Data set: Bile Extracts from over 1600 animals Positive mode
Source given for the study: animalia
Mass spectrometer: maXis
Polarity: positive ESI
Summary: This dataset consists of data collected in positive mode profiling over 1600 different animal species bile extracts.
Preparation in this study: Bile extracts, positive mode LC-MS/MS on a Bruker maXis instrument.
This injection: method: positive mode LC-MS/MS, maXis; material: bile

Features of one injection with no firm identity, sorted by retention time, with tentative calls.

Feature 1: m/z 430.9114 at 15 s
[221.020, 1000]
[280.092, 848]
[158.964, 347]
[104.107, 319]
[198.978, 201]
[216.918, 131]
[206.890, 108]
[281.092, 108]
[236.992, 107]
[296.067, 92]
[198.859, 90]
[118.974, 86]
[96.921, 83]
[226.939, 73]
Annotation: Likely salt cluster ion: C6O6F9Na4+. A better scan would help confirm this. Estimated probability 0.93.

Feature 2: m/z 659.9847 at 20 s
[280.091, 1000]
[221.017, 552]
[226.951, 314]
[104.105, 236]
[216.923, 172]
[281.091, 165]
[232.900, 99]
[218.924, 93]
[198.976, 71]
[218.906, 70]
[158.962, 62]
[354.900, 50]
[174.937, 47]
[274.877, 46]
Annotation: Reads as inorganic or metal-containing ion. A better scan would help confirm this. Estimated probability 0.76.

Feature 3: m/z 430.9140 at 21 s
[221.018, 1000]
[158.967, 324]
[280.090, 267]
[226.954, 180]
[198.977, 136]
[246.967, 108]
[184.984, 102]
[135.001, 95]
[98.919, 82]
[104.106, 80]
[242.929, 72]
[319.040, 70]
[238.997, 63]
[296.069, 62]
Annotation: Likely salt cluster ion: C6O6F9Na4+. A better scan would help confirm this. Estimated probability 0.93.

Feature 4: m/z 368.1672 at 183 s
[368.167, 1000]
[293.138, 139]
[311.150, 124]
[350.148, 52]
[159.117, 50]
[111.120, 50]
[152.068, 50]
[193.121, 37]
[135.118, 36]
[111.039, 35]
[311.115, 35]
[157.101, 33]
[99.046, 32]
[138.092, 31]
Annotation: Neutral losses: C2H5NO2 to 293.138. Low-mass fragments fit 159.117 C12H15+, 157.101 C12H13+, 138.092 C8H12NO+.

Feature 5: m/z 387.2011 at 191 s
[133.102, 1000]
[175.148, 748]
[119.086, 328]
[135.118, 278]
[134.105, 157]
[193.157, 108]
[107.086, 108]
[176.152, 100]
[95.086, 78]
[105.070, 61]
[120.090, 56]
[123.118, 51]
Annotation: Ion C19H31O8+, likely [M+H]+ of C19H30O8; structure open. Estimated probability 0.80.

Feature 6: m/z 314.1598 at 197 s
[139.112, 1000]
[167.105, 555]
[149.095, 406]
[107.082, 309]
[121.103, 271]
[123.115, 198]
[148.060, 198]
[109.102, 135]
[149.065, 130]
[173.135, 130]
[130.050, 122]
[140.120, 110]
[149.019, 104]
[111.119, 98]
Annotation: Assigned ions: 167.105 C10H15O2+, 149.095 C10H13O+, 139.112 C9H15O+. Ion C15H24NO6+, likely [M+H]+ of C15H23NO6; structure open. Estimated probability 0.76.

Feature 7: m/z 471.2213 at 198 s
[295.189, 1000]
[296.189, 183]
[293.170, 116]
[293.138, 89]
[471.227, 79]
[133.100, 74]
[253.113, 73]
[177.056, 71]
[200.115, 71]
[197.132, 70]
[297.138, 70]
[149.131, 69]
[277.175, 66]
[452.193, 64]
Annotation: Neutral losses: C6H8O6 to 295.189.

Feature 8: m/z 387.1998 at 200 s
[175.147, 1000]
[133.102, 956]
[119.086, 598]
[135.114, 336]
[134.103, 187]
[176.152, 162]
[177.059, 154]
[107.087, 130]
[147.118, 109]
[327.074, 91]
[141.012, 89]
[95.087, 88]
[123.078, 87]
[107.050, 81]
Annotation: Ion C19H31O8+, likely [M+H]+ of C19H30O8; structure open. A better scan would help confirm this. Estimated probability 0.71.

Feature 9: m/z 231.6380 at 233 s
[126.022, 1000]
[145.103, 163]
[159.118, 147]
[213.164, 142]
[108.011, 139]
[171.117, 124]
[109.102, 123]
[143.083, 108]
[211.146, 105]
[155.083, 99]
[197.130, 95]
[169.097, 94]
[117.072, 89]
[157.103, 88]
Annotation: Unknown.

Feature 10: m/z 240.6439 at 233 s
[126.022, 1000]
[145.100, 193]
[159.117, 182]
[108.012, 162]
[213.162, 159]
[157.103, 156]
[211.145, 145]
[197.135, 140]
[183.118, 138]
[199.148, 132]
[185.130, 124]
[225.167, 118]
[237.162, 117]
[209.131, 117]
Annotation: No annotation.

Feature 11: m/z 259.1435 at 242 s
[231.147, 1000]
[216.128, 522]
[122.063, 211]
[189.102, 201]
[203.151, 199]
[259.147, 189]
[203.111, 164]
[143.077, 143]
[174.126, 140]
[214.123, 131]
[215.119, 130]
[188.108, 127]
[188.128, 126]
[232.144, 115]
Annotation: Neutral losses: CH3NO to 214.123. Peaks explained: 231.147 C14H19N2O+, 189.102 C11H13N2O+. Ion C15H19N2O2+, likely [M+H]+ of C15H18N2O2; structure open.

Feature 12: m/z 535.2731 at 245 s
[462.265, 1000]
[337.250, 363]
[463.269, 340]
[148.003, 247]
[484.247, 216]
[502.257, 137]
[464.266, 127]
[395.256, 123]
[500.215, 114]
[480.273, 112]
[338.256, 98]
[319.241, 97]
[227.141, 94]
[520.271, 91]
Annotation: Ion formula probably C27H44NaO7S+. Another ion of the same compound would help confirm this. Estimated probability 0.79.

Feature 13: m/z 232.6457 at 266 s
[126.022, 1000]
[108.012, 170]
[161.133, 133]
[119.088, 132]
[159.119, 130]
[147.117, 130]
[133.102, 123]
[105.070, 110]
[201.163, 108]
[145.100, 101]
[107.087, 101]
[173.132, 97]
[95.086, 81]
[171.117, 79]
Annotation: Not annotated.

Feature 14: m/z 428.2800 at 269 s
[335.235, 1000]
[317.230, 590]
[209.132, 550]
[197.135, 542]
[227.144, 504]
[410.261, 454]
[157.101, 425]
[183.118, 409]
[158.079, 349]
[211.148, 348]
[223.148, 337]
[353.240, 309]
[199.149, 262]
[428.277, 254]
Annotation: Ion C26H38NO4+, likely [M+H-2H2O]+ of C26H41NO6; structure open. Estimated probability 0.82.

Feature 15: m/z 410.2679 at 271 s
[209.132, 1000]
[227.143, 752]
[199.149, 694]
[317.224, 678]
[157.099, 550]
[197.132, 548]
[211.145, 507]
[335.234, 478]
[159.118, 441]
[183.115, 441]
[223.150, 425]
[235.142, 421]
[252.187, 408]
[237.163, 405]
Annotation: Ion formula probably C26H36NO3+. Possibly formed in the source. Estimated probability 0.81.

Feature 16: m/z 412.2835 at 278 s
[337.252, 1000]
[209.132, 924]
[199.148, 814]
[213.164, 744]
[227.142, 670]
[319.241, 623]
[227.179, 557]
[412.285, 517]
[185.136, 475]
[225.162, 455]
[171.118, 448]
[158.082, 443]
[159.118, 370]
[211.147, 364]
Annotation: Neutral losses: C2H5NO2 to 337.252. Ion C26H38NO3+, likely [M+H-2H2O]+ of C26H41NO5; structure open. Estimated probability 0.87.

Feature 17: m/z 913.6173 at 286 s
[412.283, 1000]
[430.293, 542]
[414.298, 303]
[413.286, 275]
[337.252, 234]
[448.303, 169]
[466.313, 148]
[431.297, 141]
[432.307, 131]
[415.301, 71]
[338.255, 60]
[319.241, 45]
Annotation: Tentatively CC(CCC(=O)NCC(=O)OC1CCC2(C)C(C1)CC(O)C1C2CC(O)C2(C)C(C(C)CCC(=O)NCC(=O)O)CCC12)C1CCC2C3C(O)CC4CC(O)CCC4(C)C3CC(O)C12C (C52H84N2O11, [M+H]+). Estimated probability 0.52.
Candidates for C52H84N2O11 [M+H]+, with the chance of each: CC(CCC(=O)NCC(=O)OC1CCC2(C)C(C1)CC(O)C1C2CC(O)C2(C)C(C(C)CCC(=O)NCC(=O)O)CCC12)C1CCC2C3C(O)CC4CC(O)CCC4(C)C3CC(O)C12C: 52%; not listed: 48%

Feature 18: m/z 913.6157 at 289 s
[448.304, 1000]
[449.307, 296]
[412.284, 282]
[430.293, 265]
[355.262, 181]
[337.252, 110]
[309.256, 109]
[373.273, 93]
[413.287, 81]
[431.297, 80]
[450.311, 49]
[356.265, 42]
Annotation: Ion formula probably C52H85N2O11+. A better scan would help confirm this. Estimated probability 0.71.
Candidates for C52H84N2O11 [M+H]+, with the chance of each: CC(CCC(=O)NCC(=O)OC1CCC2(C)C(C1)CC(O)C1C2CC(O)C2(C)C(C(C)CCC(=O)NCC(=O)O)CCC12)C1CCC2C3C(O)CC4CC(O)CCC4(C)C3CC(O)C12C: 32%; not listed: 68%

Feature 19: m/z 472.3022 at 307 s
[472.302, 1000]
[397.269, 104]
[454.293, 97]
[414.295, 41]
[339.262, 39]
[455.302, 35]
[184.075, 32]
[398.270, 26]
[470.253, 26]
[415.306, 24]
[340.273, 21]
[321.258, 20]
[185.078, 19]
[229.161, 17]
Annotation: Neutral losses: H2O to 454.293, C2H5NO2 to 397.269. Candidate ion formulas, none certain: C26H43NNaO5+, score 0.11.

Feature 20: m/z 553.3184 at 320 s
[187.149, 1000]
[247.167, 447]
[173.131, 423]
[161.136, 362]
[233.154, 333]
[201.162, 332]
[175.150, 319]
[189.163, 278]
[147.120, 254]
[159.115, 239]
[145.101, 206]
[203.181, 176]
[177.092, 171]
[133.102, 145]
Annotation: Ion formula probably C30H49O7S+. Estimated probability 0.50.

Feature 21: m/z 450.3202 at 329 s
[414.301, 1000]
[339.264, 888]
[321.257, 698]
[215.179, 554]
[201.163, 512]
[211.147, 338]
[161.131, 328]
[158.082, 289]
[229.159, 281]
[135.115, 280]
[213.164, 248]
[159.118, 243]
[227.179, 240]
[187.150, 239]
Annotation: Neutral losses: 2 H2O to 414.301. Likely Glycoursodeoxycholic acid, CC(CCC(=O)NCC(=O)O)C1CCC2C3C(O)CC4CC(O)CCC4(C)C3CCC12C (C26H43NO5, [M+H]+). Likely class: Steroids and steroid derivatives. Estimated probability 0.82.
Candidates for C26H43NO5 [M+H]+, with the chance of each: Glycoursodeoxycholic acid, CC(CCC(=O)NCC(=O)O)C1CCC2C3C(O)CC4CC(O)CCC4(C)C3CCC12C: 82%; glycodeoxycholic acid, CC(CCC(=O)NCC(=O)O)C1CCC2C3CCC4CC(O)CCC4(C)C3CC(O)C12C: 3%; not listed: 15%

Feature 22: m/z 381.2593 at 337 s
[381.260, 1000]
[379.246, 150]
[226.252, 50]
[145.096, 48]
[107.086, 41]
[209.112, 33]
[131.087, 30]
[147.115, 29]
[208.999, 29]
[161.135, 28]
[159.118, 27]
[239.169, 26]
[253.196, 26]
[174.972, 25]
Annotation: Ion formula probably C20H38NaO5+. Another ion of the same compound would help confirm this.

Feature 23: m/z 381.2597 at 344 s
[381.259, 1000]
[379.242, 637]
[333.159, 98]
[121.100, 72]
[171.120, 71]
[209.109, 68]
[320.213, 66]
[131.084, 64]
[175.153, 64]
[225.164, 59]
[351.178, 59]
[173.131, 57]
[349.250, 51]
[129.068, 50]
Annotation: Ion formula probably C20H38NaO5+. Another ion of the same compound would help confirm this.

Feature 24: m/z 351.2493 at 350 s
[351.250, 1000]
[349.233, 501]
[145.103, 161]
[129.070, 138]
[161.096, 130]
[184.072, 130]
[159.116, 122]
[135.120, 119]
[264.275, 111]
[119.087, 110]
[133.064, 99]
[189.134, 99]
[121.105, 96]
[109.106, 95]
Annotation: Low-mass fragments fit 129.070 C10H9+, 119.087 C9H11+.

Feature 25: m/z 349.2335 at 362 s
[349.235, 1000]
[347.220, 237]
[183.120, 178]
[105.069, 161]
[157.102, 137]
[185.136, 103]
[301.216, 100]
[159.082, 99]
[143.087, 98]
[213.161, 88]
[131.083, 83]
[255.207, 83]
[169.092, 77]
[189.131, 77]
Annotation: Low-mass fragments fit 157.102 C12H13+.

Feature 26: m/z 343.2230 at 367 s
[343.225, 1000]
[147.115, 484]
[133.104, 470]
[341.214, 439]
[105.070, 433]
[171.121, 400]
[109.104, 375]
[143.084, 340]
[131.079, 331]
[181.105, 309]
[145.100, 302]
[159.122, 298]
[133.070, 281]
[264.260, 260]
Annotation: Ion formula probably C20H32NaO3+. A better scan would help confirm this. Some main peaks are unassigned, so the spectrum may be mixed.

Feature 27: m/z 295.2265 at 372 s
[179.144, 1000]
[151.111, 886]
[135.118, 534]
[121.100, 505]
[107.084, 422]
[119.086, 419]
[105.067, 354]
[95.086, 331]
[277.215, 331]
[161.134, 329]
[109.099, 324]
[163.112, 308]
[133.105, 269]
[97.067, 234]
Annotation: Neutral losses: H2O to 277.215. Ion C18H31O3+, likely [M+H]+ of C18H30O3; structure open. Estimated probability 0.78.

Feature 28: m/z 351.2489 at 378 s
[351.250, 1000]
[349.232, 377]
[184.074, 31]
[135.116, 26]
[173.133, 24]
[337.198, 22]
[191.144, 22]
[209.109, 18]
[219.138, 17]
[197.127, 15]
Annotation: Low-mass fragments fit 173.133 C13H17+, 135.116 C10H15+.

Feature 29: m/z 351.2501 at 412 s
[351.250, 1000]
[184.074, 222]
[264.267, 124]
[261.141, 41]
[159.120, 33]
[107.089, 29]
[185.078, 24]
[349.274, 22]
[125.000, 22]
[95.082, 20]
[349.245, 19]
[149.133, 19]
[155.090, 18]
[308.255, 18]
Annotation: Low-mass fragments fit 149.133 C11H17+.
